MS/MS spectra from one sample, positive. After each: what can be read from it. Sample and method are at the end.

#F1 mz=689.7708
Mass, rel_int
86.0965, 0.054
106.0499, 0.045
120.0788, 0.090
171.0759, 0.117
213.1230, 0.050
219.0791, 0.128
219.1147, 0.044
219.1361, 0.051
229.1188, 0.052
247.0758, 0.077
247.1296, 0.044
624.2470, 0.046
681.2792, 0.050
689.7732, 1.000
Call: Fragments with one fitting formula: 106.0499 C3H8NO3+, 86.0965 C5H12N+. Elutes at 2.6 min.

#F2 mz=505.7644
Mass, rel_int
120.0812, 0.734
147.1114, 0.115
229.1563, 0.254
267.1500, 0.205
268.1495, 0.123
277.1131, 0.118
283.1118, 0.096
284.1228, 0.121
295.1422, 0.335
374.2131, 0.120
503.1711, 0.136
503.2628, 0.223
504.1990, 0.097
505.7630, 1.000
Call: Fragments with one fitting formula: 147.1114 C6H15N2O2+. Elutes at 2.6 min.

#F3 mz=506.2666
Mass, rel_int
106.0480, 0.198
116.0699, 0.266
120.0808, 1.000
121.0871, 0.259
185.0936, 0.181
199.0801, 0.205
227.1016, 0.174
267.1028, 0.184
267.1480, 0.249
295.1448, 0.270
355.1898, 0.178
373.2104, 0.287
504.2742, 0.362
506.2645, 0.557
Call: Fragments with one fitting formula: 120.0808 C8H10N+, 116.0699 C5H10NO2+. Elutes at 2.6 min.

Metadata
Organism or sample type: Mus musculus
Mass spectrometer: maXis
Preparation in this study: Tissue and fecal extracts in solvent, with extraction solvent blanks, pooled QC and dilution series; LC-MS on a maXis QTOF.
Material: feces
Treatment: control with PIC
Dataset: CalTech murine model autism study
